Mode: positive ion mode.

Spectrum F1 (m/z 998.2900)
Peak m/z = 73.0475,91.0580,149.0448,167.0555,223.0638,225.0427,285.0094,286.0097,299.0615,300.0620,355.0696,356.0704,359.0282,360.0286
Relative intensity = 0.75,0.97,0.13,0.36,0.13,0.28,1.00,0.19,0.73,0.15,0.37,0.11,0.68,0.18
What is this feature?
Reads as siloxane background ion. Retention time: 3165 s.

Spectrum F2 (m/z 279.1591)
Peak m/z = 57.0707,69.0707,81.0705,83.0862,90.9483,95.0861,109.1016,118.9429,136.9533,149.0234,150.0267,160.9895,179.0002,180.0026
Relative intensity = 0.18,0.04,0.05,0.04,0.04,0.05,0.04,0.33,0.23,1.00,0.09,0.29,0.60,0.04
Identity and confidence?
Low-mass fragments fit 95.0861 C7H11+, 81.0705 C6H9+. Formula: undetermined. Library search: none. Retention time: 3167 s.

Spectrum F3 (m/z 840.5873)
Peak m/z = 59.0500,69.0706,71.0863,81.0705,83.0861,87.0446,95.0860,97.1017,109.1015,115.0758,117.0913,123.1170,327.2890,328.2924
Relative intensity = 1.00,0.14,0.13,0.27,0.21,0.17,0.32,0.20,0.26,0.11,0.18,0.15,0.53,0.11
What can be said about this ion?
Low-mass fragments fit 123.1170 C9H15+, 117.0913 C6H13O2+, 115.0758 C6H11O2+, 109.1015 C8H13+, 97.1017 C7H13+, 95.0860 C7H11+, 87.0446 C4H7O2+, 83.0861 C6H11+, 81.0705 C6H9+, 71.0863 C5H11+, 69.0706 C5H9+, 59.0500 C3H7O+. Formula: undetermined. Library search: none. Retention time: 3170 s.

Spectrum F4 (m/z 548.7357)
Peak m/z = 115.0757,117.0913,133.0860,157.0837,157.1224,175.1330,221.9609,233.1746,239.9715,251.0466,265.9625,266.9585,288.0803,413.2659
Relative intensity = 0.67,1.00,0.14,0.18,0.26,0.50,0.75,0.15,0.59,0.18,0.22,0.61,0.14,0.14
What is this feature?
Low-mass fragments fit 117.0913 C6H13O2+, 115.0757 C6H11O2+. Formula: undetermined. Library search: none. Retention time: 3170 s.

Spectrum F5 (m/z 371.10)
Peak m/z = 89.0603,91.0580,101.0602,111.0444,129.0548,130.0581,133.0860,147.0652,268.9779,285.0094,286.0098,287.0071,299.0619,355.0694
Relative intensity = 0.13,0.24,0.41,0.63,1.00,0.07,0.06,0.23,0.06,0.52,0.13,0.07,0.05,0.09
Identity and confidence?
Low-mass fragments fit 129.0548 C6H9O3+, 111.0444 C6H7O2+, 101.0602 C5H9O2+, 89.0603 C4H9O2+. Formula: undetermined. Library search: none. Retention time: 3154 s.

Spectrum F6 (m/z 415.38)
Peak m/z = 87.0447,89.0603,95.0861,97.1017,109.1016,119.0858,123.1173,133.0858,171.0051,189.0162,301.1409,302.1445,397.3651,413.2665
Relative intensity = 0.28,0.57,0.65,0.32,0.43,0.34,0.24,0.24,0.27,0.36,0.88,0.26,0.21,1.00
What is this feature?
Low-mass fragments fit 123.1173 C9H15+, 119.0858 C9H11+, 109.1016 C8H13+, 97.1017 C7H13+, 95.0861 C7H11+, 89.0603 C4H9O2+, 87.0447 C4H7O2+. Commonly read as 89.0603 (polyethylene glycol unit), though other structures fit. Formula: undetermined. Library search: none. Retention time: 3148 s.

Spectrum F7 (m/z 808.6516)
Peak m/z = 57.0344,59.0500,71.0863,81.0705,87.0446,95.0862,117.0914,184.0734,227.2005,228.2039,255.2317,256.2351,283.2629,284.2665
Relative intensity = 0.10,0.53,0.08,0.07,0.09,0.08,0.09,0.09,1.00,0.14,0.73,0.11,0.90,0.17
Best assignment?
Low-mass fragments fit 117.0914 C6H13O2+, 95.0862 C7H11+, 87.0446 C4H7O2+, 81.0705 C6H9+, 71.0863 C5H11+, 59.0500 C3H7O+. Formula: undetermined. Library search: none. Retention time: 3150 s.

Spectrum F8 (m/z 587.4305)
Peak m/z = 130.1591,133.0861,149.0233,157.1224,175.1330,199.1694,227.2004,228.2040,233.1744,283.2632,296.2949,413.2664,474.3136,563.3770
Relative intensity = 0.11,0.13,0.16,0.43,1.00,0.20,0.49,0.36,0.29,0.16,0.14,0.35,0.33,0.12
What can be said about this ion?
Low-mass fragments fit 130.1591 C8H20N+. Formula: undetermined. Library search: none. Retention time: 3166 s.

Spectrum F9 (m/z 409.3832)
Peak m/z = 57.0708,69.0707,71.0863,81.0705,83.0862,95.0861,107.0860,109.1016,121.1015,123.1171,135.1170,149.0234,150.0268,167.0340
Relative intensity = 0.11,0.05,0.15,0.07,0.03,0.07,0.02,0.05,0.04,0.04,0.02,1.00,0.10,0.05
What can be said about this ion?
Low-mass fragments fit 109.1016 C8H13+, 95.0861 C7H11+, 81.0705 C6H9+, 71.0863 C5H11+. Formula: undetermined. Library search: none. Retention time: 3165 s.

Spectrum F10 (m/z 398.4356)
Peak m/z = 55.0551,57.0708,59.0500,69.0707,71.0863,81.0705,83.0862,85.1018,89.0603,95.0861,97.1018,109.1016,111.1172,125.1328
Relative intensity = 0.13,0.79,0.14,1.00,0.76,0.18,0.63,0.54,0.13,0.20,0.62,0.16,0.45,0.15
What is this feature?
Low-mass fragments fit 125.1328 C9H17+, 111.1172 C8H15+, 109.1016 C8H13+, 97.1018 C7H13+, 95.0861 C7H11+, 89.0603 C4H9O2+, 85.1018 C6H13+, 83.0862 C6H11+, 81.0705 C6H9+, 71.0863 C5H11+, 69.0707 C5H9+. Formula: undetermined. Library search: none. Retention time: 3166 s.

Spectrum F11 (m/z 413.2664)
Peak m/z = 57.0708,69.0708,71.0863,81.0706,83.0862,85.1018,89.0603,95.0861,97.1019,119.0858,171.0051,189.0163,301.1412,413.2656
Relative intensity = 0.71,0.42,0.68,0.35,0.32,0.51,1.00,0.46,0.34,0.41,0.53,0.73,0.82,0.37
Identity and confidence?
Low-mass fragments fit 119.0858 C9H11+, 97.1019 C7H13+, 95.0861 C7H11+, 89.0603 C4H9O2+, 85.1018 C6H13+, 83.0862 C6H11+, 81.0706 C6H9+, 71.0863 C5H11+, 69.0708 C5H9+. Commonly read as 89.0603 (polyethylene glycol unit), though other structures fit. Formula: undetermined. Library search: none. Retention time: 3158 s.

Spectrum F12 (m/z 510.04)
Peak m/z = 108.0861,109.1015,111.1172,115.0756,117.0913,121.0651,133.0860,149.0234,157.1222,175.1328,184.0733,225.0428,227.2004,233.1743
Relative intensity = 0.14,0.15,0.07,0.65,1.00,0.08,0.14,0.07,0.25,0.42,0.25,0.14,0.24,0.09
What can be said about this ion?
Low-mass fragments fit 121.0651 C8H9O+, 117.0913 C6H13O2+, 115.0756 C6H11O2+, 111.1172 C8H15+, 109.1015 C8H13+. Formula: undetermined. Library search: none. Retention time: 3170 s.

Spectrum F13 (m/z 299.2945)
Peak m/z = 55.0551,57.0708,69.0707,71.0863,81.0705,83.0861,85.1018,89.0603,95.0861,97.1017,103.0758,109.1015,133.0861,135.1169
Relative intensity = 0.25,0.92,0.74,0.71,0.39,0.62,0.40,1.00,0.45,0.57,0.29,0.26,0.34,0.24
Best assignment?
Low-mass fragments fit 103.0758 C5H11O2+, 97.1017 C7H13+, 95.0861 C7H11+, 89.0603 C4H9O2+, 85.1018 C6H13+, 83.0861 C6H11+, 81.0705 C6H9+, 71.0863 C5H11+, 69.0707 C5H9+. Commonly read as 89.0603 (polyethylene glycol unit), though other structures fit. Formula: undetermined. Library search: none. Retention time: 3164 s.

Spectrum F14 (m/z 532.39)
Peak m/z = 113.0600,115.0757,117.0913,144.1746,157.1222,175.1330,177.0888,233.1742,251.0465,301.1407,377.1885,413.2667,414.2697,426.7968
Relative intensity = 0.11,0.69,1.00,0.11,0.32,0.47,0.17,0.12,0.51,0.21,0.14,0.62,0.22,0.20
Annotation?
Low-mass fragments fit 117.0913 C6H13O2+, 115.0757 C6H11O2+, 113.0600 C6H9O2+. Formula: undetermined. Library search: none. Retention time: 3161 s.

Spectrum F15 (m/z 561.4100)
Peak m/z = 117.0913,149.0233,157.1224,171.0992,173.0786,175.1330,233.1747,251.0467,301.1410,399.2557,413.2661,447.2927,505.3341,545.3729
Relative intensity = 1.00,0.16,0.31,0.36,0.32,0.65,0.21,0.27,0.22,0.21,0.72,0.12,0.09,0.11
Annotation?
Low-mass fragments fit 117.0913 C6H13O2+. Formula: undetermined. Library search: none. Retention time: 3167 s.

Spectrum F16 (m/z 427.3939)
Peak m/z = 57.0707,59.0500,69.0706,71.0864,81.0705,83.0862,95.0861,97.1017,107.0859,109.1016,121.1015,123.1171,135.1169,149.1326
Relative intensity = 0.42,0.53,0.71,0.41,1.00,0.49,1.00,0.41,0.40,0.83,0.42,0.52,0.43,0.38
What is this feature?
Low-mass fragments fit 149.1326 C11H17+, 135.1169 C10H15+, 123.1171 C9H15+, 121.1015 C9H13+, 109.1016 C8H13+, 107.0859 C8H11+, 97.1017 C7H13+, 95.0861 C7H11+, 83.0862 C6H11+, 81.0705 C6H9+, 71.0864 C5H11+, 69.0706 C5H9+, 59.0500 C3H7O+, 57.0707 C4H9+. Formula: undetermined. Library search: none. Retention time: 3162 s.

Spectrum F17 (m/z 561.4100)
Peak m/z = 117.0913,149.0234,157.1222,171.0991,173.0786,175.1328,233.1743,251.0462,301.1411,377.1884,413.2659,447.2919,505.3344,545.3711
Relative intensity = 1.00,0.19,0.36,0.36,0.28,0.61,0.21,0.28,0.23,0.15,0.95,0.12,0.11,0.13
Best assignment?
Low-mass fragments fit 117.0913 C6H13O2+. Formula: undetermined. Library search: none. Retention time: 3145 s.

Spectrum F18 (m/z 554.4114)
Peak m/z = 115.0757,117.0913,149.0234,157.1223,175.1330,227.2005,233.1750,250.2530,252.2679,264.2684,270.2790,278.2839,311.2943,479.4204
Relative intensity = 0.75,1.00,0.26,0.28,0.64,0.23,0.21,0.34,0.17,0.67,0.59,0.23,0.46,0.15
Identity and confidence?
Low-mass fragments fit 117.0913 C6H13O2+, 115.0757 C6H11O2+. Formula: undetermined. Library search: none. Retention time: 3157 s.

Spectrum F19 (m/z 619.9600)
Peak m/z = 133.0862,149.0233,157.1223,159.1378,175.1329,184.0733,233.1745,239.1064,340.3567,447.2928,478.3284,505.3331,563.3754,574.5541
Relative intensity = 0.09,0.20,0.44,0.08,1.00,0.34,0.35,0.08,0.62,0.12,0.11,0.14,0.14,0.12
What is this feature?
Formula: undetermined. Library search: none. Retention time: 3148 s.

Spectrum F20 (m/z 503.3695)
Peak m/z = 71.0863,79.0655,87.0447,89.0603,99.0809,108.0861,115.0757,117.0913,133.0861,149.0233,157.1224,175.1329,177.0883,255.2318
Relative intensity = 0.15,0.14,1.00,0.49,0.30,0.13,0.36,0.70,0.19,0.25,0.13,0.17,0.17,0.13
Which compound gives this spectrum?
Low-mass fragments fit 117.0913 C6H13O2+, 115.0757 C6H11O2+, 99.0809 C6H11O+, 89.0603 C4H9O2+, 87.0447 C4H7O2+, 71.0863 C5H11+. Commonly read as 89.0603 (polyethylene glycol unit), though other structures fit. Formula: undetermined. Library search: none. Retention time: 3171 s.

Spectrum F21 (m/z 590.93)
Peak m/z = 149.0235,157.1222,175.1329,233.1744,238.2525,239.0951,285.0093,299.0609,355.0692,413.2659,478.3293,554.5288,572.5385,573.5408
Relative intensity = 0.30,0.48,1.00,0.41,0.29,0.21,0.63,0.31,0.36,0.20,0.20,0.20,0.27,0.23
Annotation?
Formula: undetermined. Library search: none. Retention time: 3160 s.

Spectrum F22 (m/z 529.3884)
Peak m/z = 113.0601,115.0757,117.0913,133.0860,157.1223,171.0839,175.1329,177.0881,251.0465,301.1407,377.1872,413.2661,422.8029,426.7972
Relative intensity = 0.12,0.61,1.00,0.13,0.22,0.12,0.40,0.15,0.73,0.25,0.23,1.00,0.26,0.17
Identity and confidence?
Low-mass fragments fit 117.0913 C6H13O2+, 115.0757 C6H11O2+, 113.0601 C6H9O2+. Formula: undetermined. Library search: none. Retention time: 3154 s.

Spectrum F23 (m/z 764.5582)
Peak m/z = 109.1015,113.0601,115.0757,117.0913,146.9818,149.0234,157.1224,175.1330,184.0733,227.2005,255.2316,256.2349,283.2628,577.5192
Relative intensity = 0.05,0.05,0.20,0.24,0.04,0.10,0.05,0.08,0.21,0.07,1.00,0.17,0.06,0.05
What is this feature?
Low-mass fragments fit 117.0913 C6H13O2+, 115.0757 C6H11O2+. Formula: undetermined. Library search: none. Retention time: 3171 s.

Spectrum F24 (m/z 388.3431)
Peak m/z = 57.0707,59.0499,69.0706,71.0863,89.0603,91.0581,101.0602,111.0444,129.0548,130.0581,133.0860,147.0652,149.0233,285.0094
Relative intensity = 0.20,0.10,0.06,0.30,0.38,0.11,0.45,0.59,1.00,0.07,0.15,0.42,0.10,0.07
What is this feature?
Low-mass fragments fit 129.0548 C6H9O3+, 111.0444 C6H7O2+, 101.0602 C5H9O2+, 89.0603 C4H9O2+, 71.0863 C5H11+, 69.0706 C5H9+, 59.0499 C3H7O+. Commonly read as 89.0603 (polyethylene glycol unit), though other structures fit. Formula: undetermined. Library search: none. Retention time: 3169 s.

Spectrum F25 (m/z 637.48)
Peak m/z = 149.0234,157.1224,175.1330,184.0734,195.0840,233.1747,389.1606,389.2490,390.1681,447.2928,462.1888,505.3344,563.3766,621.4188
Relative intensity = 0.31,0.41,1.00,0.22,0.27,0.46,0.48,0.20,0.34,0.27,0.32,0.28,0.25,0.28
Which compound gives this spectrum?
Formula: undetermined. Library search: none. Retention time: 3153 s.

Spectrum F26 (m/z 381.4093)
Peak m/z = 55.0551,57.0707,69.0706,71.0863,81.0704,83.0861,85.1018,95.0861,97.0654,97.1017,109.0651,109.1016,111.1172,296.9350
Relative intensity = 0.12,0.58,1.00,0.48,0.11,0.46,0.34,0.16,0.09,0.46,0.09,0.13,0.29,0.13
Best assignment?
Low-mass fragments fit 111.1172 C8H15+, 109.1016 C8H13+, 109.0651 C7H9O+, 97.1017 C7H13+, 97.0654 C6H9O+, 95.0861 C7H11+, 85.1018 C6H13+, 83.0861 C6H11+, 81.0704 C6H9+, 71.0863 C5H11+, 69.0706 C5H9+. Formula: undetermined. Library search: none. Retention time: 3144 s.

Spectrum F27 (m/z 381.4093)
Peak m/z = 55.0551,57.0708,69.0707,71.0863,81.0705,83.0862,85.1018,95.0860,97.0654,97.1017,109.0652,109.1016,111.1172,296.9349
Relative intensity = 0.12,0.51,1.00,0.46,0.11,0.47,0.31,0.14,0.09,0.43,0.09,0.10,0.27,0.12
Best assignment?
Low-mass fragments fit 111.1172 C8H15+, 109.1016 C8H13+, 109.0652 C7H9O+, 97.1017 C7H13+, 97.0654 C6H9O+, 95.0860 C7H11+, 85.1018 C6H13+, 83.0862 C6H11+, 81.0705 C6H9+, 71.0863 C5H11+, 69.0707 C5H9+. Formula: undetermined. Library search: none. Retention time: 3167 s.

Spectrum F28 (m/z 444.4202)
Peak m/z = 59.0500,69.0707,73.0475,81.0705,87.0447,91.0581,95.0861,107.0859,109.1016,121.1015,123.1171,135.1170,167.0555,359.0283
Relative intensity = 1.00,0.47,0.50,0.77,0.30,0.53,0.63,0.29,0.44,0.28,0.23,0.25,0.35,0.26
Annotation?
Low-mass fragments fit 135.1170 C10H15+, 123.1171 C9H15+, 121.1015 C9H13+, 109.1016 C8H13+, 107.0859 C8H11+, 95.0861 C7H11+, 87.0447 C4H7O2+, 81.0705 C6H9+, 69.0707 C5H9+, 59.0500 C3H7O+. Formula: undetermined. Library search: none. Retention time: 3152 s.

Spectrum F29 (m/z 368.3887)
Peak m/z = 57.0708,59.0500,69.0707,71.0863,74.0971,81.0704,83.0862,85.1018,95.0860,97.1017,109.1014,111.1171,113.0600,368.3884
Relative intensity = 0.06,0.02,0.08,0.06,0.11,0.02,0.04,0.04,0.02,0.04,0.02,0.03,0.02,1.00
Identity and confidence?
Low-mass fragments fit 113.0600 C6H9O2+, 111.1171 C8H15+, 109.1014 C8H13+, 97.1017 C7H13+, 95.0860 C7H11+, 85.1018 C6H13+, 83.0862 C6H11+, 81.0704 C6H9+, 74.0971 C4H12N+, 71.0863 C5H11+, 69.0707 C5H9+. Formula: undetermined. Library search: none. Retention time: 3171 s.

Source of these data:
Organism or sample type: Entotheonella (enriched from Theonella swinhoei)
Mass spectrometer: Q Exactive
Preparation in this study: Whole sponge extracts and extracts of Entotheonella-enriched cell fractions from differential centrifugation; UPLC-MS/MS or nanoLC-MS/MS on a Q Exactive.
Data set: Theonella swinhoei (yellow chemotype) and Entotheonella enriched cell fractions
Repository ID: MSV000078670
